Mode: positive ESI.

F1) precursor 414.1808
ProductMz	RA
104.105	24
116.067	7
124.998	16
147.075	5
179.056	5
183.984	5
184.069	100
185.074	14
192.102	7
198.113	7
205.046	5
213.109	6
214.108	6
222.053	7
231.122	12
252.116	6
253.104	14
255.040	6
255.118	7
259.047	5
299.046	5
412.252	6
Small ions: 147.075 C5H11N2O3+, 104.105 C5H14NO+. Commonly read as 104.105 (choline), though other structures fit. No formula scored well. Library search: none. It comes off at 2.4 min.

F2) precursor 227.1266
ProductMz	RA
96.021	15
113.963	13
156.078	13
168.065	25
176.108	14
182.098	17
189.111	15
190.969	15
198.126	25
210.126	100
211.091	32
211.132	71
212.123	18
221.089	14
Ion formula probably C12H19O4+. This ion alone may not settle the call. It comes off at 3.3 min.

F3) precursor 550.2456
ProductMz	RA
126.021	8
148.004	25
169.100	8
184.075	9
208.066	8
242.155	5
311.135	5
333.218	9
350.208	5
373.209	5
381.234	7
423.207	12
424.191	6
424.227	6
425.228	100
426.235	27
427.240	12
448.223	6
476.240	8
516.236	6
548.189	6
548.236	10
Fragments: 425.228 C24H34NaO5+, 126.021 C2H8NO3S+. Ion formula probably C26H41NNaO8S+. (p = 0.52). It comes off at 3.5 min.

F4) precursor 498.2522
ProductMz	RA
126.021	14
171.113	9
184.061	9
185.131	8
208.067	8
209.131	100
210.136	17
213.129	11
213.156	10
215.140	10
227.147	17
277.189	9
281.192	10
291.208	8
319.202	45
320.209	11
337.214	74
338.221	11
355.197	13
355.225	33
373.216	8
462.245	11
Fragments: 355.225 C23H31O3+, 337.214 C23H29O2+, 319.202 C23H27O+, 227.147 C13H23OS+, 209.131 C16H17+, 126.021 C2H8NO3S+. Ion formula probably C25H40NO7S+. (p = 0.62). It comes off at 3.8 min.

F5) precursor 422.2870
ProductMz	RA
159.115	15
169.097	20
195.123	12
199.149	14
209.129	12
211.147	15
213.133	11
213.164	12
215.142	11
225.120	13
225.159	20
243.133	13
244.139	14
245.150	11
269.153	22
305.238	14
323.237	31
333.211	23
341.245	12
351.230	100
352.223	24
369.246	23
Fragments: 351.230 C24H31O2+, 323.237 C23H31O+. Ion formula probably C24H40NO5+. It comes off at 4.1 min.

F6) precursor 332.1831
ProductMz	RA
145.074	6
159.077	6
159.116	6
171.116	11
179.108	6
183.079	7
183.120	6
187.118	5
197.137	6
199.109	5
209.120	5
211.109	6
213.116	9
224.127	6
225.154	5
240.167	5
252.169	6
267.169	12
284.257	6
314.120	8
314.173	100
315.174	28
Precursor loses H2O to 314.173. Formula candidates: C17H27NNaO4+, score 0.12. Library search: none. It comes off at 4.1 min.

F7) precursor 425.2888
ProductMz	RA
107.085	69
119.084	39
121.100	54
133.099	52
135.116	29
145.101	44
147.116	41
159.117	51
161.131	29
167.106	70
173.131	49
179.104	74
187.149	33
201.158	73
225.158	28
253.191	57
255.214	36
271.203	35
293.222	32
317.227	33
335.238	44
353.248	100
Fragments: 353.248 C24H33O2+, 173.131 C13H17+, 167.106 C10H15O2+, 159.117 C12H15+, 121.100 C9H13+, 107.085 C8H11+. Ion formula probably C24H41O6+. (p = 0.83). It comes off at 4.1 min.

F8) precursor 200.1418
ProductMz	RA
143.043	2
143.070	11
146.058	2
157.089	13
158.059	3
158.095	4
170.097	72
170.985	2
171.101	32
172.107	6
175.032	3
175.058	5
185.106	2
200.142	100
Ion formula probably C14H18N+. (p = 0.53). It comes off at 4.4 min.
Chance of each structure for C14H17N [M+H]+: 6-butan-2-yl-2-methylquinoline, CCC(C)c1ccc2nc(C)ccc2c1 0.13 | 2-butan-2-yl-4-methylquinoline, CCC(C)c1cc(C)c2ccccc2n1 0.07 | none of these 0.80

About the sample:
Source given for the study: animalia
MS platform: maXis
Preparation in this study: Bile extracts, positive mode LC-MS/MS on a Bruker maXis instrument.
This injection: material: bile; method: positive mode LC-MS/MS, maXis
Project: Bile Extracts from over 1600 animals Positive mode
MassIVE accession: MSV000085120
